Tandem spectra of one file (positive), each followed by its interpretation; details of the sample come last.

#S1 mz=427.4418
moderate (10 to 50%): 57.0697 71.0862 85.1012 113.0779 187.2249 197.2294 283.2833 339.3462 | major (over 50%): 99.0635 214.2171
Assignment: No confident match or formula. Eluted at 1007 s.

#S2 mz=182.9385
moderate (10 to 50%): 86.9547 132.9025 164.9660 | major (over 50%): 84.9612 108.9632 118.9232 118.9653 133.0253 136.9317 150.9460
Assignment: Best ion formula, uncertain: C5H2ClNaO2P+. Much of the strong signal is not assigned to this ion. Eluted at 1122 s.

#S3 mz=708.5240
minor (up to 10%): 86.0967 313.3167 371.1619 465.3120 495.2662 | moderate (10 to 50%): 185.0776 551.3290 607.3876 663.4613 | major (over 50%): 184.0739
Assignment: No annotation. Eluted at 1080 s.

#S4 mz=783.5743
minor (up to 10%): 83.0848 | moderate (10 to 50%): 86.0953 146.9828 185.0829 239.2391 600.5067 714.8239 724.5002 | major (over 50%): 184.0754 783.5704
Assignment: Neutral losses: C3H9N to 724.5002. Eluted at 1088 s.

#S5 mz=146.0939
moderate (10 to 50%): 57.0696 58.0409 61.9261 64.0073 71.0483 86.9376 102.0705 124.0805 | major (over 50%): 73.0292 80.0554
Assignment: Unassigned. Eluted at 892 s.

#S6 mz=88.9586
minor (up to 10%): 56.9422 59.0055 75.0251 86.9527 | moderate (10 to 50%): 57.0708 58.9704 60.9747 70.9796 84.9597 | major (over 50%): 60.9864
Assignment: Likely inorganic or metal-containing ion. Eluted at 1266 s.

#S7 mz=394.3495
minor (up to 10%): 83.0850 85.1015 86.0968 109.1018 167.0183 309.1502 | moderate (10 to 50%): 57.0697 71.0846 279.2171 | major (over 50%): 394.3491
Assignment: Not annotated. Eluted at 1004 s.

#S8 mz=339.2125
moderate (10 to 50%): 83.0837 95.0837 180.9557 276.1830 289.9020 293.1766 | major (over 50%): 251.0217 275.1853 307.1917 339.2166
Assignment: No annotation. Eluted at 861 s.

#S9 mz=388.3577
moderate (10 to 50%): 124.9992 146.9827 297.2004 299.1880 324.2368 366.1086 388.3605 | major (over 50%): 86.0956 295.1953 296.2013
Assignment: Best ion formula, uncertain: C24H47NNaO+. Another ion of the same compound would help confirm this. Much of the strong signal is not assigned to this ion. Eluted at 1080 s.

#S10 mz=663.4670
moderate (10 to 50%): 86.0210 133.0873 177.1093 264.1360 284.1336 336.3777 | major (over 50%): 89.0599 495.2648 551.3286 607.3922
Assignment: Not annotated. Eluted at 918 s.

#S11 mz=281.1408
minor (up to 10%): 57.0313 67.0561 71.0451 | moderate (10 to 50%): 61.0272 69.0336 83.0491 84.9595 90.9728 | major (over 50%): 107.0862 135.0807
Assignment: Best ion formula, uncertain: C15H21O5+. A better scan would help confirm this. Eluted at 866 s.
Possible structures for C15H22O6 [M+H-H2O]+ (probability): Cc1ccc(C2OC(CO)C(O)C(C(O)CO)O2)cc1C: 0.22; Cc1ccc(C2OCC(O)C(C(O)C(O)CO)O2)cc1C: 0.07; Cc1ccc(C2OCC(O)C(C(O)C(O)CO)O2)c(C)c1: 0.05; none of these: 0.66
Peak formulas, by exact mass: 69.0336: C4H5O+; 83.0491: C5H7O+; 107.0862: C8H11+; 135.0807: C9H11O+

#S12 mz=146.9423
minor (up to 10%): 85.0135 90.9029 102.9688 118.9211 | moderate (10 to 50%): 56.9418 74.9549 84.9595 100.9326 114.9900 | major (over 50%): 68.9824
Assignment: Likely inorganic or metal-containing ion. Eluted at 1196 s.

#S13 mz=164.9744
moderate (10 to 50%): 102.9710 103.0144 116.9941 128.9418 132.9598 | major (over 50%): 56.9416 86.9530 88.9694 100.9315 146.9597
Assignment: Likely inorganic or metal-containing ion. Eluted at 1145 s.

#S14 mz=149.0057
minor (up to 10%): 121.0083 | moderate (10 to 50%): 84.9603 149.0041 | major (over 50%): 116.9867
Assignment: Likely inorganic or metal-containing ion. Eluted at 1120 s.

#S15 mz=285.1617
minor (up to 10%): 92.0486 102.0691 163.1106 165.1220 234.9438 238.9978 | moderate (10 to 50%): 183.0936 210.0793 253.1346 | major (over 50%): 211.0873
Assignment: Ion C17H21N2O2+, likely [M+H]+ of C17H20N2O2; structure open. A better scan would help confirm this. Eluted at 876 s.
Peak formulas, by exact mass: 210.0793: C13H10N2O+•; 211.0873: C13H11N2O+; 253.1346: C16H17N2O+

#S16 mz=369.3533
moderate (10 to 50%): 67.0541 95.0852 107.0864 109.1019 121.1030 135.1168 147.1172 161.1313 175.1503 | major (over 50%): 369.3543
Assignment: Tentatively 5beta-cholestane-3alpha,7alpha-diol, CC(C)CCCC(C)C1CCC2C3C(O)CC4CC(O)CCC4(C)C3CCC12C or a related isomer (C27H48O2, [M+H-2H2O]+). Eluted at 1014 s.
Possible structures for C27H48O2 [M+H-2H2O]+ (probability): 5-beta-cholestan-3-beta,6-beta-diol, CC(C)CCCC(C)C1CCC2C3CC(O)C4CC(O)CCC4(C)C3CCC12C: 0.13; CC(C)CCCC(C)C1CCC2C3CCC4CC(O)CC(O)C4(C)C3CCC12C: 0.06; 5beta-cholestane-3alpha,7alpha-diol, CC(C)CCCC(C)C1CCC2C3C(O)CC4CC(O)CCC4(C)C3CCC12C: 0.05; 5alpha-Hydroxycholesterol, CC(C)CCCC(C)C1CCC2C3CCC4(O)CC(O)CCC4(C)C3CCC12C: 0.05; none of these: 0.71
Peak formulas, by exact mass: 67.0541: C5H7+; 95.0852: C7H11+; 107.0864: C8H11+; 109.1019: C8H13+; 135.1168: C10H15+; 147.1172: C11H15+; 369.3543: C27H45+ precursor

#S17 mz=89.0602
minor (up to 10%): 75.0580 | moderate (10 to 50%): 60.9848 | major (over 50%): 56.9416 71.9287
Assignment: Best ion formula, uncertain: C4H9O2+. Much of the strong signal is not assigned to this ion. Eluted at 880 s.

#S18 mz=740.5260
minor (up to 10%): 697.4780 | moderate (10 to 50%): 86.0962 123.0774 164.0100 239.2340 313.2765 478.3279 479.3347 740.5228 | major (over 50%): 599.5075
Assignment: Ion C41H75NO8P+, likely [M+H]+ of C41H74NO8P; structure open. Eluted at 1053 s.
Peak formulas, by exact mass: 86.0962: C5H12N+; 313.2765: C22H35N+•; 599.5075: C39H67O4+; 740.5228: C41H75NO8P+ precursor

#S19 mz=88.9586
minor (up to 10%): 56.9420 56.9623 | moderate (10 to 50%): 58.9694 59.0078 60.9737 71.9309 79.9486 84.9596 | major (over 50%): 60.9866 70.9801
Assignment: Likely inorganic or metal-containing ion. Eluted at 1190 s.

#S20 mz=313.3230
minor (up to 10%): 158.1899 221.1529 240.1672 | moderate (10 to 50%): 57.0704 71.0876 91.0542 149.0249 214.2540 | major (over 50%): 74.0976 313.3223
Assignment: Best ion formula, uncertain: C19H41N2O+. The call may need more than this one scan. Eluted at 980 s.
Possible structures for C19H40N2O [M+H]+ (probability): 1-decyl-3-octylurea, CCCCCCCCCCNC(=O)NCCCCCCCC: 0.32; none of these: 0.68
Peak formulas, by exact mass: 57.0704: C4H9+; 74.0976: C4H12N+; 91.0542: C7H7+; 158.1899: C10H24N+; 214.2540: C14H32N+; 313.3223: C19H41N2O+ precursor

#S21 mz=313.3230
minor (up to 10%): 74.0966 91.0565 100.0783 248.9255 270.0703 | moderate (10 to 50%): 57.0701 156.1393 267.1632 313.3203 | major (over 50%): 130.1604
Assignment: Ion C19H41N2O+, likely [M+H]+ of C19H40N2O; structure open. Likely class: Organic carbonic acids and derivatives. A better scan would help confirm this. Eluted at 1067 s.
Possible structures for C19H40N2O [M+H]+ (probability): 1-decyl-3-octylurea, CCCCCCCCCCNC(=O)NCCCCCCCC: 0.45; none of these: 0.55
Peak formulas, by exact mass: 57.0701: C4H9+; 74.0966: C4H12N+; 130.1604: C8H20N+; 156.1393: C9H18NO+; 313.3203: C19H41N2O+ precursor

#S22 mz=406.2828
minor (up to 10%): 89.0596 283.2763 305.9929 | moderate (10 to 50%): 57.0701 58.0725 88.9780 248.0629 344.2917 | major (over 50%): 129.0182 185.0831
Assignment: Unknown. Eluted at 952 s.

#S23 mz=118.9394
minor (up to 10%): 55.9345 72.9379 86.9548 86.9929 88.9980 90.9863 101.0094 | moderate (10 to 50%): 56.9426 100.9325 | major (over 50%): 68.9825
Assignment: Likely inorganic or metal-containing ion. Eluted at 1292 s.

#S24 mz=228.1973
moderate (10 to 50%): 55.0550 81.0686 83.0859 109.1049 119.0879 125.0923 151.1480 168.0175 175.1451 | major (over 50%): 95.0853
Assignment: Best ion formula, uncertain: C13H26NO2+. The call may need more than this one scan. Eluted at 1055 s.
Peak formulas, by exact mass: 55.0550: C4H7+; 83.0859: C6H11+; 95.0853: C7H11+; 151.1480: C11H19+

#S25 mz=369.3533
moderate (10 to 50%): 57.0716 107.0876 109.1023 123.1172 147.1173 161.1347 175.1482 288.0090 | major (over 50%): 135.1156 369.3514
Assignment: The ion is C27H45+. Eluted at 983 s.

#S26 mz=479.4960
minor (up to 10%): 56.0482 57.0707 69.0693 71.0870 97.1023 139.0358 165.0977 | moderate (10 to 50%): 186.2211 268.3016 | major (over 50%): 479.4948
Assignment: No annotation. Eluted at 1033 s.

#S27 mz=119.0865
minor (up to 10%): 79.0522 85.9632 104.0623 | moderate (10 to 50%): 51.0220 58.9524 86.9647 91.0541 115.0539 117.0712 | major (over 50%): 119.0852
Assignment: The ion is C9H11+. Eluted at 864 s.

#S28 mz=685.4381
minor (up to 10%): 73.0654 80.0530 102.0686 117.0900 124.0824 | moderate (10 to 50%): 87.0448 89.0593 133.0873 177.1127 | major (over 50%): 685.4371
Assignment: Unassigned. Eluted at 919 s.

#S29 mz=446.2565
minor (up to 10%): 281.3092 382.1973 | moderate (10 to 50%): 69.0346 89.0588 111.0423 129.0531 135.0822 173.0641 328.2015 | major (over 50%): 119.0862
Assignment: Ion C25H36NO6+, likely [M+NH4]+ of C25H32O6; structure open. A better scan would help confirm this. Eluted at 866 s.
Possible structures for C25H32O6 [M+NH4]+ (probability): Cc1ccc(C2OC(C(O)CO)C3OC(c4ccc(C)c(C)c4)OC(C)C3O2)cc1C: 0.12; Cc1ccc(C2OC3COC(c4ccc(C(C)C)cc4)OC3C(C(O)CO)O2)cc1C: 0.08; Cc1ccc(C2OCC3OC(c4ccc(C(C)C)cc4)OC(C(O)CO)C3O2)cc1C: 0.05; none of these: 0.75
Peak formulas, by exact mass: 69.0346: C4H5O+; 119.0862: C9H11+

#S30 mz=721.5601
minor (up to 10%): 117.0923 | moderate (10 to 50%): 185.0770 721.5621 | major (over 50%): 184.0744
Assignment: Tentative formulas, best first: C38H77N2O10+ 0.25. Eluted at 1064 s.

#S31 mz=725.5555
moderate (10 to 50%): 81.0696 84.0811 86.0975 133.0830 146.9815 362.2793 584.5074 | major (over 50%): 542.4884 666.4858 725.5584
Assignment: No annotation. Eluted at 934 s.

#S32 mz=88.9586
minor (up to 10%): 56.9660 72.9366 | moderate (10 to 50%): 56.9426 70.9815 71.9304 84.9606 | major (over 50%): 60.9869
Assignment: Likely inorganic or metal-containing ion. Eluted at 1228 s.

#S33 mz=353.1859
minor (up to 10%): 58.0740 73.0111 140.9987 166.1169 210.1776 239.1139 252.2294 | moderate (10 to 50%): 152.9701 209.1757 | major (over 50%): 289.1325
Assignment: Best ion formula, uncertain: C21H25N2O3+. A better scan would help confirm this. Eluted at 1031 s.

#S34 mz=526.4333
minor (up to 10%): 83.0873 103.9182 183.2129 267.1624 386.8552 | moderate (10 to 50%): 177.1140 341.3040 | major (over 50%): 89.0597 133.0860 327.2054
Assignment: Tentatively CCCCCCCCCCCCCOCCOCCOCCOCCOCCOCCOCCO or a related isomer (C27H56O8, [M+NH4]+). A better scan would help confirm this. Eluted at 1062 s.
Possible structures for C27H56O8 [M+NH4]+ (probability): CCCCCCCCCCCCCOCCOCCOCCOCCOCCOCCOCCO: 0.63; CC(C)CCCCCCCCCCOCCOCCOCCOCCOCCOCCOCCO: 0.03; none of these: 0.34

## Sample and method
Species: Mus musculus
Instrument: 6545 Q-TOF LC/MS
Study design: Bronchoalveolar lavage fluid from mice with or without induced acute respiratory distress syndrome (ARDS) was profiled by untargeted LC-MS/MS. ARDS mice received sham, LPS, or engineered extracellular vesicles (IL4 or IL10) treatments, compared with healthy controls.
Latitude and longitude as deposited: 40.00 N, 83.02 W
Extract: chloroform-methanol-water (1:3:1)
Treatment: ARDS, sham treatment
Health: ARDS
Material: bronchoalveolar lavage fluid
Study: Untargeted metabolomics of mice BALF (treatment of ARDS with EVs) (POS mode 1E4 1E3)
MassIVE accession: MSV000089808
